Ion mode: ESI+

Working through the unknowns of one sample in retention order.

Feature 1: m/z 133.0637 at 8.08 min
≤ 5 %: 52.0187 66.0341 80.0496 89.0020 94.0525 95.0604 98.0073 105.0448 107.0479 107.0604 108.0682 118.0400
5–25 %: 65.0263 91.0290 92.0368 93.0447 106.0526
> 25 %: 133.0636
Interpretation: Mass differences fit HCN to 106.0526. By mass alone: 118.0400 C6H4N3+, 105.0448 C6H5N2+, 93.0447 C5H5N2+, 91.0290 C5H3N2+, 66.0341 C4H4N+.

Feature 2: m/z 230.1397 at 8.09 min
5–25 %: 106.0401 [C5H4N3+] 107.0604 [C6H7N2+] 109.0762 [C6H9N2+] 122.0716 [C6H8N3+] 136.0874 [C7H10N3+ (loss of C5H6N2)] 147.0792 148.0698 148.0872 [C8H10N3+ (loss of C4H6N2)] 161.0821 [C8H9N4+ (loss of C4H7N)] 162.9978 187.0983 [C10H11N4+ (loss of C2H5N)] 188.0930 [C9H10N5+ (loss of C3H6)] 189.1089 190.1087
> 25 %: 147.0668 [C7H7N4+ (loss of C5H9N)] 149.0822 [C7H9N4+ (loss of C5H7N)] 188.1062 [C10H12N4+•] 230.1399 [C12H16N5+ precursor]
Interpretation: Ion C12H16N5+, likely [M+H]+ of C12H15N5; structure open. A better scan would help confirm this. (p = 0.72).
Candidates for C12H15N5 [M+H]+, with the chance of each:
- Cc1cc(Nc2nc(C)cc(C)n2)nc(C)n1 (in silico) (0.04)
- Cc1cc(C)nc(Nc2nc(C)cc(C)n2)n1 (0.04)
- Cc1cc(Nc2cc(C)nc(C)n2)nc(C)n1 (0.03)
- not listed (0.89)

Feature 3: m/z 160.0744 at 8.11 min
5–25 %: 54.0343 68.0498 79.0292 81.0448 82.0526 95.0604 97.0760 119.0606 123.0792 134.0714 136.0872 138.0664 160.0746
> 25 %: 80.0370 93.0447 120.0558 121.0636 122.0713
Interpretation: By mass alone: 120.0558 C6H6N3+, 119.0606 C7H7N2+, 97.0760 C5H9N2+, 93.0447 C5H5N2+, 68.0498 C4H6N+, 54.0343 C3H4N+.

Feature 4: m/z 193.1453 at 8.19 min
5–25 %: 68.0498 [C4H6N+] 152.1184 [C8H14N3+ (loss of C2H3N)] 153.1137 [C7H13N4+ (loss of C3H4)]
> 25 %: 58.0656 [C3H8N+] 70.0654 [C4H8N+] 83.0605 [C4H7N2+] 109.0762 [C6H9N2+ (loss of C4H8N2)] 110.0713 [C5H8N3+ (loss of C5H9N)] 111.0918 [C6H11N2+ (loss of C4H6N2)] 112.0871 [C5H10N3+ (loss of C5H7N)] 124.0871 [C6H10N3+ (loss of C4H7N)] 135.0443 136.0874 [C7H10N3+ (loss of C3H7N)] 149.0826 [C7H9N4+ (loss of C3H8)] 150.1027 [C8H12N3+ (loss of C2H5N)] 151.0980 [C7H11N4+ (loss of C3H6)] 177.1139 193.1453 [C10H17N4+ precursor]
Interpretation: Ion formula probably C10H17N4+. This spectrum alone may not be enough to confirm it. (p = 0.58)

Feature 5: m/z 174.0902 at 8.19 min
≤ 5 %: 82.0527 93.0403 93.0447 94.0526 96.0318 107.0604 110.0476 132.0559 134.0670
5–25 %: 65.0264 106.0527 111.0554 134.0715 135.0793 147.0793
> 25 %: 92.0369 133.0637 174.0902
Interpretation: Mass differences fit HCN to 147.0793. By mass alone: 134.0715 C7H8N3+, 132.0559 C7H6N3+.

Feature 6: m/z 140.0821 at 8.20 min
5–25 %: 56.0500 [C3H6N+ (loss of C3H4N2O)] 58.0292 [C2H4NO+ (loss of C4H6N2)] 58.0656 [C3H8N+ (loss of C3H2N2O)] 59.0608 [C2H7N2+ (loss of C4H3NO)] 70.0654 [C4H8N+ (loss of C2H2N2O)] 71.0607 [C3H7N2+ (loss of C3H3NO)] 82.0653 [C5H8N+ (loss of CH2N2O)] 97.0760 [C5H9N2+ (loss of HNCO)] 98.0965 99.0553 [C4H7N2O+ (loss of C2H3N)] 99.0917 100.0506 [C3H6N3O+ (loss of C3H4)] 116.9720 123.0918
> 25 %: 95.0604 [C5H7N2+ (loss of CH3NO)] 98.0713 [C4H8N3+ (loss of C2H2O)] 122.0714 [C6H8N3+ (loss of H2O)] 140.0822 [C6H10N3O+ precursor]
Interpretation: Ion C6H10N3O+, likely [M+H]+ of C6H9N3O; structure open. (p = 0.84)

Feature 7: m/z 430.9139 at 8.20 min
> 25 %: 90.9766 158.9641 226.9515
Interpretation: Likely salt cluster ion: C6H6O12Na7+. (p = 0.84)

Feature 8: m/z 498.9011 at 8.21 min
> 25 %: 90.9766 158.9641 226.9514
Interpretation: Likely salt cluster ion: C7H3O10F6Na6+. (p = 0.96)
